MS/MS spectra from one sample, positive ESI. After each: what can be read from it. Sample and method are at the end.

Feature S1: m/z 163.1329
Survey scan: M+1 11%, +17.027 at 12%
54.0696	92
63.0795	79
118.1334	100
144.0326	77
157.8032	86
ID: Ion formula probably C8H19O3+. Much of the strong signal is not assigned to this ion. RT 586 s. Energy setting: 35.

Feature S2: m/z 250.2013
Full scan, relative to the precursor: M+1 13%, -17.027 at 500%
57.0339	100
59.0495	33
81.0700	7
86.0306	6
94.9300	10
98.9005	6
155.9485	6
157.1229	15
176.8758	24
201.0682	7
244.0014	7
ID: Ion formula probably C12H28NO4+. RT 587 s. Energy setting: 35.
Fragment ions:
  157.1229 C9H17O2+ (loss of C3H11NO2)
  81.0700 C6H9+
  59.0495 C3H7O+
  57.0339 C3H5O+
Ranked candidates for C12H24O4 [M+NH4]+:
  C=CCOCC(C)OCC(C)OCC(C)O: 0.31
  2-[2-(2-prop-2-enoxypropoxy)propoxy]propan-1-ol, C=CCOC(C)COC(C)COC(C)CO: 0.05
  something else: 0.64

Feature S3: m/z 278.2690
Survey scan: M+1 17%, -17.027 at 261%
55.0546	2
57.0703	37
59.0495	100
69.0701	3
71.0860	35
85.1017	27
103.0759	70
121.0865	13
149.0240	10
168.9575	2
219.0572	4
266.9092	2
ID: [M+NH4]+ of C15H32O3; a weak lead is 1-[2-(2-methoxyethoxy)ethoxy]decane, CCCCCCCCCCOCCOCCOC or something close to it. Class: Organooxygen compounds. RT 589 s. Energy setting: 35.
Fragment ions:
  121.0865 C5H13O3+
  103.0759 C5H11O2+
  85.1017 C6H13+
  71.0860 C5H11+
  59.0495 C3H7O+
  57.0703 C4H9+
Ranked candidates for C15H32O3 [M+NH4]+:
  1-[2-(2-methoxyethoxy)ethoxy]decane, CCCCCCCCCCOCCOCCOC: 0.52
  2-(1-decoxypropan-2-yloxy)ethanol, CCCCCCCCCCOCC(C)OCCO: 0.04
  something else: 0.44

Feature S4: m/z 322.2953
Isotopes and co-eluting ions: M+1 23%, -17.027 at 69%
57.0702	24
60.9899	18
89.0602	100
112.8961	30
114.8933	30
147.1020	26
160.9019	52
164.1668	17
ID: No formula scored well. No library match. RT 584 s. Energy setting: 35.

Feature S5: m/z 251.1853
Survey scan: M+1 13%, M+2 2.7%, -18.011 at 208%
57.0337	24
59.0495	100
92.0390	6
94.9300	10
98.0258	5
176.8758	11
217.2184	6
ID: [M+H]+ of C12H26O5; best candidate, uncertain: Tetrapropylene glycol, CC(O)COC(C)COC(C)COC(C)CO. Class: Organooxygen compounds. RT 584 s. Energy setting: 35.
Fragment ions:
  59.0495 C3H7O+
  57.0337 C3H5O+
Ranked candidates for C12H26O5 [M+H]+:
  Tetrapropylene glycol, CC(O)COC(C)COC(C)COC(C)CO: 0.52
  CC(O)COC(C)COCC(C)OCC(C)O: 0.06
  1-[2-[2-(2-hydroxypropoxy)propoxy]propoxy]propan-2-ol, CC(O)COCC(C)OCC(C)OCC(C)O: 0.05
  CC(O)COCC(C)OC(C)COCC(C)O: 0.05
  3-[3-[3-(3-hydroxypropoxy)propoxy]propoxy]propan-1-ol, OCCCOCCCOCCCOCCCO: 0.05
  something else: 0.27

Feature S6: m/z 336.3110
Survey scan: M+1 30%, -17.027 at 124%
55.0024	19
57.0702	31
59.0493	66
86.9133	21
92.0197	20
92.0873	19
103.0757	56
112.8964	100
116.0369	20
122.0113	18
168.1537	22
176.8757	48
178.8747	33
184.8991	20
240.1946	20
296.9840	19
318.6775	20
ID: Ion formula probably C18H42NO4+. A better scan would help confirm this. Much of the strong signal is not assigned to this ion. RT 588 s. Energy setting: 35.

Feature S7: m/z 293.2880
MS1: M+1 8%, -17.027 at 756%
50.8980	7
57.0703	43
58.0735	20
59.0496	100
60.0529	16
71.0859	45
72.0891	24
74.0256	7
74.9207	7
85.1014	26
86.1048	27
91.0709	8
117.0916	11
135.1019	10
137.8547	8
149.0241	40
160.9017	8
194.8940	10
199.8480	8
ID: C16H38NO3+; most likely C16H34O3 as [M+NH4]+. No structure assigned. What was isolated is the M+1 isotope of that ion. RT 587 s. Energy setting: 35.

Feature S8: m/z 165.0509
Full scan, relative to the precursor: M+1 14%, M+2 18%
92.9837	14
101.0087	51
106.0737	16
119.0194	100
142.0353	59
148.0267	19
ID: Likely magnesium adduct ion: MgC6H9N2O2+. RT 584 s. Energy setting: 35.

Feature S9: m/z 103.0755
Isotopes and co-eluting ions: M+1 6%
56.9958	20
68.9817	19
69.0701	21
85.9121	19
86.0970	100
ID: No formula scored well. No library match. RT 586 s. Energy setting: 35.

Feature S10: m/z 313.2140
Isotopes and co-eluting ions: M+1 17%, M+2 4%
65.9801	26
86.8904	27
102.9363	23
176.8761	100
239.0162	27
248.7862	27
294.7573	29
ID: Composition C16H34KO3+; not identified further. Another ion of the same compound would help confirm this. Much of the strong signal is not assigned to this ion. RT 587 s. Energy setting: 35.

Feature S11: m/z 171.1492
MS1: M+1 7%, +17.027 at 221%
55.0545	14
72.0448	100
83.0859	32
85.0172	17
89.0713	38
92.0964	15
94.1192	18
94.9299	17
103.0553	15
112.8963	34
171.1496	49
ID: [M+H]+ of C9H18N2O; best candidate, uncertain: 3-Cyclohexyl-1,1-dimethylurea, CN(C)C(=O)NC1CCCCC1. RT 587 s. Energy setting: 35.
Fragment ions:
  171.1496 C9H19N2O+ (precursor)
  89.0713 C3H9N2O+ (loss of C6H10)
  83.0859 C6H11+ (loss of C3H8N2O)
  72.0448 C3H6NO+ (loss of C6H13N)
  55.0545 C4H7+
Ranked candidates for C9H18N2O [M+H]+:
  3-Cyclohexyl-1,1-dimethylurea, CN(C)C(=O)NC1CCCCC1: 0.59
  N,N,4,4,6-pentamethyl-5,6-dihydro-1,3-oxazin-2-amine, CC1CC(C)(C)N=C(N(C)C)O1: 0.05
  something else: 0.36

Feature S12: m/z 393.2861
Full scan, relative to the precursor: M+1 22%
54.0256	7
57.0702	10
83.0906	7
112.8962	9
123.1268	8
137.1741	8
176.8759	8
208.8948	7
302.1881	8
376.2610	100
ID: Composition C21H37N4O3+; not identified further. A better scan would help confirm this. RT 587 s. Energy setting: 35.
Fragment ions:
  376.2610 C21H34N3O3+ (loss of NH3)
  57.0702 C4H9+

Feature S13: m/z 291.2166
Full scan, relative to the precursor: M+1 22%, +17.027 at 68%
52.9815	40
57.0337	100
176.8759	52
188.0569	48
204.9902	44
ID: Ion formula probably C15H31O5+. Much of the strong signal is not assigned to this ion. RT 587 s. Energy setting: 35.

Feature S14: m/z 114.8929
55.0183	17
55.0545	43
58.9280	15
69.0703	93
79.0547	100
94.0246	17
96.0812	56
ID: No formula scored well. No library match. The spectrum may be mixed. RT 587 s. Energy setting: 35.

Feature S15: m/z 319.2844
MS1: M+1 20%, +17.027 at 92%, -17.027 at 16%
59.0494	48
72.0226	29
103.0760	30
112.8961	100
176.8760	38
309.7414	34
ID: Ion formula probably C18H39O4+. Another ion of the same compound would help confirm this. Much of the strong signal is not assigned to this ion. RT 584 s. Energy setting: 35.

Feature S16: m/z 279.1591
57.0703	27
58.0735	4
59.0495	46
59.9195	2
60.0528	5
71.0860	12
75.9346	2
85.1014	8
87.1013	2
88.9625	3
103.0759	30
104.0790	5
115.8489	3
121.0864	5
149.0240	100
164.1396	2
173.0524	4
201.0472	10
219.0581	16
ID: C16H23O4+; most likely C16H22O4 as [M+H]+. No structure assigned. Class: Benzene and substituted derivatives. The spectrum may be mixed. RT 586 s. Energy setting: 35.
Fragment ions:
  149.0240 C8H5O3+
  121.0864 C5H13O3+
  103.0759 C5H11O2+
  85.1014 C6H13+
  71.0860 C5H11+
  59.0495 C3H7O+
  57.0703 C4H9+
Ranked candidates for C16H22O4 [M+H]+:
  Octyl hydrogen phthalate, CCCCCCCCOC(=O)c1ccccc1C(=O)O: 0.16
  Diisobutyl phthalate, CC(C)COC(=O)c1ccccc1C(=O)OCC(C)C: 0.07
  Dibutyl phthalate, CCCCOC(=O)c1ccccc1C(=O)OCCCC: 0.06
  something else: 0.71

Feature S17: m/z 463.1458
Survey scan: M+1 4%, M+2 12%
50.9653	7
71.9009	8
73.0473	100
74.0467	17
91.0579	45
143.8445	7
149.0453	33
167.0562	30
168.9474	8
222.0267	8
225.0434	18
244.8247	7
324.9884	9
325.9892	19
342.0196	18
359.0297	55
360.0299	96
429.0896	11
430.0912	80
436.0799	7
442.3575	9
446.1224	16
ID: Reads as siloxane background ion. RT 584 s. Energy setting: 35.

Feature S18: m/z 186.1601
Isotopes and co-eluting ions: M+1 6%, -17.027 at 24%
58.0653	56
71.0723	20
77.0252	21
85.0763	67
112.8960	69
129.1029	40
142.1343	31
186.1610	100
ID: C9H20N3O+; most likely C9H19N3O as [M+H]+. No structure assigned. A better scan would help confirm this. RT 588 s. Energy setting: 35.
Fragment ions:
  186.1610 C9H20N3O+ (precursor)
  142.1343 C7H16N3+ (loss of C2H4O)
  129.1029 C6H13N2O+ (loss of C3H7N)
  85.0763 C4H9N2+
  58.0653 C3H8N+

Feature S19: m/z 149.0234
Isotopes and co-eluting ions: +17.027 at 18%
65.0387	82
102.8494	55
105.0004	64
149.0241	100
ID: Composition C8H5O3+; not identified further. RT 584 s. Energy setting: 35.

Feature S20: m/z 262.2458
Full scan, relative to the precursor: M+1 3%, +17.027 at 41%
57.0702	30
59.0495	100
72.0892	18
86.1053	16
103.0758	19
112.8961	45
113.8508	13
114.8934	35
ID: C15H33O3+; most likely C15H32O3 as [M+H]+. No structure assigned. Class: Organooxygen compounds. What was isolated is the M+1 isotope of that ion. RT 585 s. Energy setting: 35.

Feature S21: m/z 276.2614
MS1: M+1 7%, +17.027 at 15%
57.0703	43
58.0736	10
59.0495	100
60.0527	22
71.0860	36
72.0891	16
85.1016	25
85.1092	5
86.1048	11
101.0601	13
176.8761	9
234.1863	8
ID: C16H35O3+; most likely C16H34O3 as [M+H]+. No structure assigned. What was isolated is the M+1 isotope of that ion. RT 589 s. Energy setting: 35.

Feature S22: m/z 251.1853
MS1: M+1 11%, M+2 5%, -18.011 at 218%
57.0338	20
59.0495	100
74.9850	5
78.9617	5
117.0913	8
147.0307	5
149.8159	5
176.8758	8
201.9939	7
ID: [M+H]+ of C12H26O5; best candidate, uncertain: Tetrapropylene glycol, CC(O)COC(C)COC(C)COC(C)CO. Class: Organooxygen compounds. RT 589 s. Energy setting: 35.
Fragment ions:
  117.0913 C6H13O2+
  59.0495 C3H7O+
  57.0338 C3H5O+
Ranked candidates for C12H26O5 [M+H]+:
  Tetrapropylene glycol, CC(O)COC(C)COC(C)COC(C)CO: 0.52
  CC(O)COC(C)COCC(C)OCC(C)O: 0.06
  1-[2-[2-(2-hydroxypropoxy)propoxy]propoxy]propan-2-ol, CC(O)COCC(C)OCC(C)OCC(C)O: 0.05
  CC(O)COCC(C)OC(C)COCC(C)O: 0.05
  3-[3-[3-(3-hydroxypropoxy)propoxy]propoxy]propan-1-ol, OCCCOCCCOCCCOCCCO: 0.05
  something else: 0.27

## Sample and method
Source: Vibrio cholerae
Instrument: Thermo Fusion Orbitrap
Material: bacterial cells
Method: hilic pos
Strain: N16961 background
Sample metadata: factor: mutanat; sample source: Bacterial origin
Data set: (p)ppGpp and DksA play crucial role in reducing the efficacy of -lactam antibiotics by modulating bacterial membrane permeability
